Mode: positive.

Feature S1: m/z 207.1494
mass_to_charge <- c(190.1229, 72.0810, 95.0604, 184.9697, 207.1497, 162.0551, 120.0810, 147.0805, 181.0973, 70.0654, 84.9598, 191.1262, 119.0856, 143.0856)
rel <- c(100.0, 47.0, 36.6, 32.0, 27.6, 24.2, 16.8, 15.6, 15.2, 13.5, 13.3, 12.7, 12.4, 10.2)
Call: C12H19N2O+; most likely C12H18N2O as [M+H]+. No structure assigned. Estimated probability 0.80. Retention 77 s.
Assigned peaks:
207.1497 C12H19N2O+ (precursor)
190.1229 C12H16NO+ loss of NH3
147.0805 C10H11O+ loss of C2H8N2
143.0856 C11H11+ loss of CH8N2O
120.0810 C8H10N+ loss of C4H9NO
119.0856 C9H11+ loss of C3H8N2O
95.0604 C5H7N2+
72.0810 C4H10N+
70.0654 C4H8N+
Structure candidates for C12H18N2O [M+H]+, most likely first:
2-(4-aminobutylamino)-1-phenylethanone, NCCCCNCC(=O)c1ccccc1 0.06
N-(4-aminobutyl)-2-phenylacetamide, NCCCCNC(=O)Cc1ccccc1 (in silico) 0.04
something else 0.90

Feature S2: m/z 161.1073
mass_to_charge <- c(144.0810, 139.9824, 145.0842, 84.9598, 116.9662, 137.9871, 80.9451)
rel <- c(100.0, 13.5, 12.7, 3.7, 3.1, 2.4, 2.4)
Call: C10H13N2+; most likely C10H12N2 as [M+H]+. No structure assigned. Likely class: Indoles and derivatives. A better scan would help confirm this. Estimated probability 0.92. Retention 81 s.
Assigned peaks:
144.0810 C10H10N+ loss of NH3
Structure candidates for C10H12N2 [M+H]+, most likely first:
Tryptamine, NCCc1c[nH]c2ccccc12 0.34
1-(1H-indol-3-yl)ethanamine, CC(N)c1c[nH]c2ccccc12 0.03
something else 0.63

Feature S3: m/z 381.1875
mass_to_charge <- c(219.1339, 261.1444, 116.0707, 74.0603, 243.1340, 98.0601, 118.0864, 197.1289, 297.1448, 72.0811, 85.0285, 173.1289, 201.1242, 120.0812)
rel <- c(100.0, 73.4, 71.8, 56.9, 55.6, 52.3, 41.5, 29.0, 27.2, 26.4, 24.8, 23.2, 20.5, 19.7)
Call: C15H29N2O9+; most likely C15H28N2O9 as [M+H]+. No structure assigned. Estimated probability 0.83. Retention 37 s.
Assigned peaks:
297.1448 C14H21N2O5+ loss of CH8O4
261.1444 C11H21N2O5+
243.1340 C11H19N2O4+
219.1339 C9H19N2O4+
201.1242 C9H17N2O3+
197.1289 C10H17N2O2+
173.1289 C8H17N2O2+
120.0812 C8H10N+
118.0864 C5H12NO2+
116.0707 C5H10NO2+
98.0601 C5H8NO+
85.0285 C4H5O2+
74.0603 C3H8NO+
72.0811 C4H10N+

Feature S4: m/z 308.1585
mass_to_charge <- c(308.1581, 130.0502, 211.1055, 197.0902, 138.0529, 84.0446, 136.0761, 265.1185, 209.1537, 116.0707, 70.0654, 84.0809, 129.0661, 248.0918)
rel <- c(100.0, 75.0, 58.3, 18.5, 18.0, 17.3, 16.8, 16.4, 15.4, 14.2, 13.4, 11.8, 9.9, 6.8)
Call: Tentative composition C13H23N3NaO4+. Estimated probability 0.72. Retention 117 s.
Assigned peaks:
308.1581 C13H23N3NaO4+ (precursor)
211.1055 C8H16N2NaO3+ loss of C5H7NO
197.0902 C7H14N2NaO3+
138.0529 C5H9NNaO2+
136.0761 C8H10NO+
130.0502 C5H8NO3+
129.0661 C5H9N2O2+
116.0707 C5H10NO2+
84.0809 C5H10N+
84.0446 C4H6NO+
70.0654 C4H8N+

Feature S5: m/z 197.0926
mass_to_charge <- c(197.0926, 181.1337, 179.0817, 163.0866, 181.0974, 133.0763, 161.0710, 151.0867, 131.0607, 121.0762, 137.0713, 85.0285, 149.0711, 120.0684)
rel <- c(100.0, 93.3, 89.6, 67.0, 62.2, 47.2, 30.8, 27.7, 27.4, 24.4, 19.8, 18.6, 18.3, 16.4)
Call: Ion formula C9H13N2O3+; adduct and structure open. Estimated probability 0.96. Retention 27 s.
Assigned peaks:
197.0926 C9H13N2O3+ (precursor)
179.0817 C9H11N2O2+ loss of H2O
161.0710 C9H9N2O+ loss of 2 H2O
151.0867 C8H11N2O+ loss of CH2O2
149.0711 C8H9N2O+ loss of CH4O2
137.0713 C7H9N2O+ loss of C2H4O2
133.0763 C8H9N2+ loss of CH2O2 + H2O
131.0607 C8H7N2+ loss of CH6O3
121.0762 C7H9N2+ loss of C2H4O3
120.0684 C7H8N2+•
85.0285 C4H5O2+

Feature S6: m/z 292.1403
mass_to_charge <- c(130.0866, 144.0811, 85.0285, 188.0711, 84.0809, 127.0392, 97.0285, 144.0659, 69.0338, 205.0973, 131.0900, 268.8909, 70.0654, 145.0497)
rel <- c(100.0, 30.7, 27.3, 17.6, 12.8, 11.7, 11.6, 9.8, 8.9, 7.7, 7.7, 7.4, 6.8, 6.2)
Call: C12H22NO7+; most likely C12H21NO7 as [M+H]+. No structure assigned. Estimated probability 0.84. Retention 101 s.
Assigned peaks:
188.0711 C11H10NO2+
145.0497 C6H9O4+
144.0811 C10H10N+
144.0659 C6H10NO3+
130.0866 C6H12NO2+
127.0392 C6H7O3+
97.0285 C5H5O2+
85.0285 C4H5O2+
84.0809 C5H10N+
70.0654 C4H8N+
69.0338 C4H5O+

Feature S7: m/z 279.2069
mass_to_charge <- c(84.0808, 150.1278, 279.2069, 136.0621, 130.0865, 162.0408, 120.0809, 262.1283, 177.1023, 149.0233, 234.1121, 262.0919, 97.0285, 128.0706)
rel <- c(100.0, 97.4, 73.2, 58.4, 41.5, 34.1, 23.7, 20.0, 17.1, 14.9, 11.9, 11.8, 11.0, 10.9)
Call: Tentative composition C16H27N2O2+. Estimated probability 0.53. Retention 60 s.
Assigned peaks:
279.2069 C16H27N2O2+ (precursor)
177.1023 C10H13N2O+
150.1278 C10H16N+
130.0865 C6H12NO2+
128.0706 C6H10NO2+
120.0809 C8H10N+
97.0285 C5H5O2+
84.0808 C5H10N+

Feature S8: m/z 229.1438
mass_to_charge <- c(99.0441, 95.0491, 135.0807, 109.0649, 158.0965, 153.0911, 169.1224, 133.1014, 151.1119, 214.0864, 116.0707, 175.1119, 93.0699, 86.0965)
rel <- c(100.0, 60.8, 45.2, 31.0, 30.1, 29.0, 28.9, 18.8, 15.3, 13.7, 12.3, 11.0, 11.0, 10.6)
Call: Losses from the precursor: 3 H2O to 175.1119, C2H4O2 to 169.1224. Small ions: 169.1224 C10H17O2+, 158.0965 C11H12N+, 151.1119 C10H15O+, 109.0649 C7H9O+, 99.0441 C5H7O2+, 95.0491 C6H7O+, 93.0699 C7H9+, 86.0965 C5H12N+. Retention 133 s.

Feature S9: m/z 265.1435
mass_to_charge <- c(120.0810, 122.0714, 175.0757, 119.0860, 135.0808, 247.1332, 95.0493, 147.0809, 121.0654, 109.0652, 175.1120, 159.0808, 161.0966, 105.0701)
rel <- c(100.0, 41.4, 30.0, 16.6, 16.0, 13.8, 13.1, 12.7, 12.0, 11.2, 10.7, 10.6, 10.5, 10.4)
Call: Losses from the precursor: H2O to 247.1332, C6H10O4 to 119.0860. Small ions: 135.0808 C9H11O+, 122.0714 C6H8N3+, 121.0654 C8H9O+, 120.0810 C8H10N+, 119.0860 C9H11+, 109.0652 C7H9O+, 105.0701 C8H9+, 95.0493 C6H7O+. Commonly read as 120.0810 (phenylalanine immonium), though other structures fit. Retention 108 s.

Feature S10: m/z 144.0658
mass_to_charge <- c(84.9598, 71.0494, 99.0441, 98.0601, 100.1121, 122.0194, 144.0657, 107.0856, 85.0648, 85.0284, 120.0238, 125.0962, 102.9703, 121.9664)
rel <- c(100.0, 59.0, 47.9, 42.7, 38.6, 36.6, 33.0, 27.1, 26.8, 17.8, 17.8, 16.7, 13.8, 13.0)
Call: Tentative composition C6H10NO3+. This ion alone may not settle the call. Some main peaks are unassigned, so the spectrum may be mixed. Retention 68 s.

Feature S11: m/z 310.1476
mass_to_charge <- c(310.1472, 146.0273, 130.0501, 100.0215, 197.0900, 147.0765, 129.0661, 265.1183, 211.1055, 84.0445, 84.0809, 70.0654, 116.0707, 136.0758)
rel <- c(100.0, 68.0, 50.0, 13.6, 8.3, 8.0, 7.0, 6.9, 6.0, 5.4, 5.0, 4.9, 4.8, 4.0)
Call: Small ions: 147.0765 C5H11N2O3+, 136.0758 C8H10NO+, 130.0501 C5H8NO3+, 129.0661 C5H9N2O2+, 116.0707 C5H10NO2+, 84.0809 C5H10N+, 84.0445 C4H6NO+, 70.0654 C4H8N+. Tentative formulas, best first: C16H24NO3S+ 0.25. Retention 122 s.

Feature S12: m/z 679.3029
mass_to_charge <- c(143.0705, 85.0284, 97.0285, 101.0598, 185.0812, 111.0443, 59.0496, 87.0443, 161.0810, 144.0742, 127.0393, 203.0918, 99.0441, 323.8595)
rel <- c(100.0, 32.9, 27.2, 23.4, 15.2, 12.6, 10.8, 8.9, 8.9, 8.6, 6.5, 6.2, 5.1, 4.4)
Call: Small ions: 161.0810 C7H13O4+, 143.0705 C7H11O3+, 127.0393 C6H7O3+, 111.0443 C6H7O2+, 101.0598 C5H9O2+, 99.0441 C5H7O2+, 97.0285 C5H5O2+, 87.0443 C4H7O2+, 85.0284 C4H5O2+, 59.0496 C3H7O+. Retention 118 s.

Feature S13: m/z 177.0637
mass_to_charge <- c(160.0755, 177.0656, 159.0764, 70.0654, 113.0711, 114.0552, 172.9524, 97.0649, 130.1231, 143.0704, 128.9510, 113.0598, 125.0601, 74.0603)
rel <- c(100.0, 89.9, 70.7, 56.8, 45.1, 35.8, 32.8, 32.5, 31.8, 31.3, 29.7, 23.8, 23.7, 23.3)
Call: Small ions: 125.0601 C7H9O2+, 114.0552 C5H8NO2+, 113.0711 C5H9N2O+, 113.0598 C6H9O2+, 97.0649 C6H9O+, 74.0603 C3H8NO+, 70.0654 C4H8N+. Commonly read as 70.0654 (proline immonium), though other structures fit. Retention 26 s.

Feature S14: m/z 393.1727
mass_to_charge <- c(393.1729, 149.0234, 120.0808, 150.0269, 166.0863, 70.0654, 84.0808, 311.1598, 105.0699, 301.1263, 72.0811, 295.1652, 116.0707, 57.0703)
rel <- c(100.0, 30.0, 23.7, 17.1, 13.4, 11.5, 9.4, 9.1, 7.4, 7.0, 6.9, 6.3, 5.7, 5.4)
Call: Small ions: 120.0808 C8H10N+, 116.0707 C5H10NO2+, 105.0699 C8H9+, 84.0808 C5H10N+, 72.0811 C4H10N+, 70.0654 C4H8N+, 57.0703 C4H9+. Commonly read as 120.0808 (phenylalanine immonium), 84.0808 (lysine or pipecolate immonium), 70.0654 (proline immonium), though other structures fit. Retention 33 s.

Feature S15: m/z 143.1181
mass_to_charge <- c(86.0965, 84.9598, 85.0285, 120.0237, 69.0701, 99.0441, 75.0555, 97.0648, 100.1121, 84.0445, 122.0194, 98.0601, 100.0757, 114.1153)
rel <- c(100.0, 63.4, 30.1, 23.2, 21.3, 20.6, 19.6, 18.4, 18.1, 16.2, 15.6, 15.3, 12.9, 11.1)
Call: Tentative composition C7H15N2O+. Estimated probability 0.81. Retention 34 s.
Assigned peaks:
100.1121 C6H14N+ loss of HNCO
100.0757 C5H10NO+ loss of C2H5N
98.0601 C5H8NO+ loss of C2H7N
97.0648 C6H9O+ loss of CH6N2
86.0965 C5H12N+ loss of C2H3NO
84.0445 C4H6NO+ loss of C3H9N
75.0555 C2H7N2O+ loss of C5H8
69.0701 C5H9+ loss of C2H6N2O

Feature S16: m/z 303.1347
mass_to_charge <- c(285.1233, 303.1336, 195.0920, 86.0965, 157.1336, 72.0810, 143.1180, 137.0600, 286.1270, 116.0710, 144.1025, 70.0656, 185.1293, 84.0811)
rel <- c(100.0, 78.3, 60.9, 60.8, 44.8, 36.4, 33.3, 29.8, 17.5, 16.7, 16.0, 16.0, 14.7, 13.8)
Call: Tentatively Aspergillspin B, OCC(O)C(O)CC(O)c1nccc2c1[nH]c1ccccc12 (C16H18N2O4, [M+H]+). Estimated probability 0.58. Retention 132 s.
Assigned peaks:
303.1336 C16H19N2O4+ (precursor)
285.1233 C16H17N2O3+ loss of H2O
195.0920 C13H11N2+
144.1025 C7H14NO2+
137.0600 C8H9O2+
116.0710 C5H10NO2+
86.0965 C5H12N+
84.0811 C5H10N+
72.0810 C4H10N+
70.0656 C4H8N+
Structure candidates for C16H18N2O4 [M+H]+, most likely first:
Aspergillspin B, OCC(O)C(O)CC(O)c1nccc2c1[nH]c1ccccc12 0.58
something else 0.42

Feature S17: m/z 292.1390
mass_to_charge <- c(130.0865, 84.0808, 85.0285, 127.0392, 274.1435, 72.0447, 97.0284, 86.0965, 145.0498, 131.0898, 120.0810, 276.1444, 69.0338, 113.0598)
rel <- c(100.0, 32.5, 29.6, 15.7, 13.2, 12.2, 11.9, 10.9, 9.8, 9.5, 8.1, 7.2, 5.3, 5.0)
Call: C12H22NO7+; most likely C12H21NO7 as [M+H]+. No structure assigned. Estimated probability 0.86. Retention 65 s.
Assigned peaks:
145.0498 C6H9O4+
130.0865 C6H12NO2+
127.0392 C6H7O3+
120.0810 C8H10N+
113.0598 C6H9O2+
97.0284 C5H5O2+
86.0965 C5H12N+
85.0285 C4H5O2+
84.0808 C5H10N+
72.0447 C3H6NO+
69.0338 C4H5O+

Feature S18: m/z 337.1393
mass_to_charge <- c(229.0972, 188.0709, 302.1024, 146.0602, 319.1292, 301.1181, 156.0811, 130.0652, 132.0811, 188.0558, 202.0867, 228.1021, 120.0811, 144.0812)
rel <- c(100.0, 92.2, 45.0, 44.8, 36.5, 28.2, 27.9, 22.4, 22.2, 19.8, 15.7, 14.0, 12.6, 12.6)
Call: C16H21N2O6+; most likely C16H20N2O6 as [M+H]+. No structure assigned. A better scan would help confirm this. Estimated probability 0.87. Retention 70 s.
Assigned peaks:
319.1292 C16H19N2O5+ loss of H2O
302.1024 C16H16NO5+ loss of H2O + NH3
301.1181 C16H17N2O4+ loss of 2 H2O
229.0972 C13H13N2O2+
228.1021 C14H14NO2+
202.0867 C12H12NO2+
188.0709 C11H10NO2+
188.0558 C7H10NO5+
156.0811 C11H10N+
146.0602 C9H8NO+
144.0812 C10H10N+
132.0811 C9H10N+
130.0652 C9H8N+
120.0811 C8H10N+

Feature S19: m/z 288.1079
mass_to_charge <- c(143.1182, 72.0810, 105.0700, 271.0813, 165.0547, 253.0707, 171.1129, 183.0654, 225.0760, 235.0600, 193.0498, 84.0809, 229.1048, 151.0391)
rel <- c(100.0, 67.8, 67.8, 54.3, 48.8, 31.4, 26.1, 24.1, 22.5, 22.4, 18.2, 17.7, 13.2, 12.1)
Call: Ion formula C12H18NO7+; adduct and structure open. Estimated probability 0.99. Retention 54 s.
Assigned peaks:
271.0813 C12H15O7+ loss of NH3
253.0707 C12H13O6+ loss of H2O + NH3
235.0600 C12H11O5+ loss of 2 H2O + NH3
225.0760 C11H13O5+ loss of CH5NO2
193.0498 C10H9O4+ loss of C2H9NO3
183.0654 C9H11O4+
165.0547 C9H9O3+
151.0391 C8H7O3+
105.0700 C8H9+

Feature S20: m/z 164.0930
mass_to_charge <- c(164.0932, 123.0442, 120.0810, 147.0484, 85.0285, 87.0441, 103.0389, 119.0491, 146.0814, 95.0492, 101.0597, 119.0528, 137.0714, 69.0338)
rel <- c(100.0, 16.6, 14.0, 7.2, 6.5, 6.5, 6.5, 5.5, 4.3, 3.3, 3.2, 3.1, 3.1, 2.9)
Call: Tentative composition C7H10N5+. This spectrum alone may not be enough to confirm it. Retention 27 s.

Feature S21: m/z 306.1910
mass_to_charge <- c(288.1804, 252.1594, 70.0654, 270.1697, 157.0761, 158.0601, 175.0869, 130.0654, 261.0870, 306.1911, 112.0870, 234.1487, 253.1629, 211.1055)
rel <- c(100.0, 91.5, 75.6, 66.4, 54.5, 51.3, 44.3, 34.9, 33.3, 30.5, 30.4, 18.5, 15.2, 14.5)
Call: Tentative composition C14H28NO6+. Estimated probability 0.89. Retention 129 s.
Assigned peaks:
306.1911 C14H28NO6+ (precursor)
288.1804 C14H26NO5+ loss of H2O
270.1697 C14H24NO4+ loss of 2 H2O
252.1594 C14H22NO3+ loss of 3 H2O
234.1487 C14H20NO2+ loss of H8O4
158.0601 C10H8NO+
130.0654 C9H8N+
70.0654 C4H8N+

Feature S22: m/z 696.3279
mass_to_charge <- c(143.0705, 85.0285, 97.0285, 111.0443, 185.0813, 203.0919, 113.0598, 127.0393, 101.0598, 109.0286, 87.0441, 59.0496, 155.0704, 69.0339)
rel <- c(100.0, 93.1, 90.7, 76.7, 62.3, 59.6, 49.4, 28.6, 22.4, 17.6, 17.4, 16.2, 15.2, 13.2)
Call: C27H54NO19+; most likely C27H50O19 as [M+NH4]+. No structure assigned. Estimated probability 0.80. Retention 49 s.
Assigned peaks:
203.0919 C9H15O5+
185.0813 C9H13O4+
155.0704 C8H11O3+
143.0705 C7H11O3+
127.0393 C6H7O3+
113.0598 C6H9O2+
111.0443 C6H7O2+
109.0286 C6H5O2+
101.0598 C5H9O2+
97.0285 C5H5O2+
87.0441 C4H7O2+
85.0285 C4H5O2+
69.0339 C4H5O+
59.0496 C3H7O+

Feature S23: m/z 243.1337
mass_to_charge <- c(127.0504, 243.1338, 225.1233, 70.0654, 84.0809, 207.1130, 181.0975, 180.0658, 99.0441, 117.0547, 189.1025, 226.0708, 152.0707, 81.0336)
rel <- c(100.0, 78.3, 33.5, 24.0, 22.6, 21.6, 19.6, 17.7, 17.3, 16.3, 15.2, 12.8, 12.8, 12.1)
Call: C11H19N2O4+; most likely C11H18N2O4 as [M+H]+. No structure assigned. Estimated probability 0.72. Retention 28 s.
Assigned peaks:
243.1338 C11H19N2O4+ (precursor)
225.1233 C11H17N2O3+ loss of H2O
207.1130 C11H15N2O2+ loss of 2 H2O
189.1025 C11H13N2O+ loss of 3 H2O
181.0975 C9H13N2O2+ loss of C2H6O2
180.0658 C9H10NO3+ loss of C2H9NO
152.0707 C8H10NO2+ loss of C3H9NO2
127.0504 C5H7N2O2+
117.0547 C5H9O3+
99.0441 C5H7O2+
84.0809 C5H10N+
81.0336 C5H5O+
70.0654 C4H8N+
Structure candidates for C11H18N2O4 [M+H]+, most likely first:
CC1=CN(C2CC(O)C(CO)O2)C(=O)NC1C 0.11
something else 0.89

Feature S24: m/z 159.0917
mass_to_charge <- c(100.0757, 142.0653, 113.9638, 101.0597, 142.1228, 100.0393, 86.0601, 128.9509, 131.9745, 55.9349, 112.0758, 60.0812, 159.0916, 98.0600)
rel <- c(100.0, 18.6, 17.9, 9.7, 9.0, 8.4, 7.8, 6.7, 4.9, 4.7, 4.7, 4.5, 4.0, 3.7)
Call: Tentative composition C10H11N2+. Some main peaks are unassigned, so the spectrum may be mixed. Retention 33 s.

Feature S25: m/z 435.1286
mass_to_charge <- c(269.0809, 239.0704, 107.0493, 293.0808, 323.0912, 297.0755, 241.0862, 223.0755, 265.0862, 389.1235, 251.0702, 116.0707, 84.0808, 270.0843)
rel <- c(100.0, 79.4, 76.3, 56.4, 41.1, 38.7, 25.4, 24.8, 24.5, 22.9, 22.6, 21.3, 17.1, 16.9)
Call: Losses from the precursor: CH2O2 to 389.1235. Small ions: 116.0707 C5H10NO2+, 107.0493 C7H7O+, 84.0808 C5H10N+. Commonly read as 84.0808 (lysine or pipecolate immonium), though other structures fit. Tentative formulas, best first: C22H19N4O6+ 0.08. Retention 127 s.

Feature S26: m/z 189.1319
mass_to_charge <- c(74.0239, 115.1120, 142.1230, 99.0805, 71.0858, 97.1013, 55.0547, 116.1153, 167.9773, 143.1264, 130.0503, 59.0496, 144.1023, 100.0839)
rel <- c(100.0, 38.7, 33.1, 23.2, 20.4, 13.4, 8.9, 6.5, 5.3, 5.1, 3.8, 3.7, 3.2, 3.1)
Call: Tentatively 2-amino-4-oxononanoic acid, CCCCCC(=O)CC(N)C(=O)O (C9H17NO3, [M+H]+). Likely class: Carboxylic acids and derivatives. The selected precursor is its M+1 isotope peak. Estimated probability 0.64. Retention 108 s.

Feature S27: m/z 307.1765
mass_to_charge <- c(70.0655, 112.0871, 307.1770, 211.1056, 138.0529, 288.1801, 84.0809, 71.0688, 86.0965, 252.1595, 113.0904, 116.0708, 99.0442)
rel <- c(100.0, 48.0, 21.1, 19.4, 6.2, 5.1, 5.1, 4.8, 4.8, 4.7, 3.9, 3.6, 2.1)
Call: Small ions: 112.0871 C5H10N3+, 84.0809 C5H10N+, 70.0655 C4H8N+. Commonly read as 70.0655 (proline immonium), though other structures fit. Tentative formulas, best first: C15H23N4O3+ 0.14. Retention 126 s.

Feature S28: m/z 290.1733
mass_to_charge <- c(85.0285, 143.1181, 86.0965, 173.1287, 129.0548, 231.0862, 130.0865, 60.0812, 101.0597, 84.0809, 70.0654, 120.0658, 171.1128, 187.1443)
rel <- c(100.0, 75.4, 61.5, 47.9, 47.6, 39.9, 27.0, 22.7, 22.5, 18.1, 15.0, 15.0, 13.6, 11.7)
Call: Small ions: 143.1181 C7H15N2O+, 130.0865 C6H12NO2+, 129.0548 C6H9O3+, 120.0658 C4H10NO3+, 101.0597 C5H9O2+, 86.0965 C5H12N+, 85.0285 C4H5O2+, 84.0809 C5H10N+, 70.0654 C4H8N+, 60.0812 C3H10N+. Commonly read as 86.0965 (leucine or isoleucine immonium), 85.0285 (the acylcarnitine marker), 84.0809 (lysine or pipecolate immonium), though other structures fit. Retention 35 s.

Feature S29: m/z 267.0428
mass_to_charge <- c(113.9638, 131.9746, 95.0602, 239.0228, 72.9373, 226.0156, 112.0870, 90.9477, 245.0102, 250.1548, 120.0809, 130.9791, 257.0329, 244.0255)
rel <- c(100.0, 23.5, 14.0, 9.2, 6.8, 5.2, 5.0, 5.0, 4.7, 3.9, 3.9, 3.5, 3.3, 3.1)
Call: Reads as inorganic or metal-containing ion. Estimated probability 0.80. Retention 83 s.

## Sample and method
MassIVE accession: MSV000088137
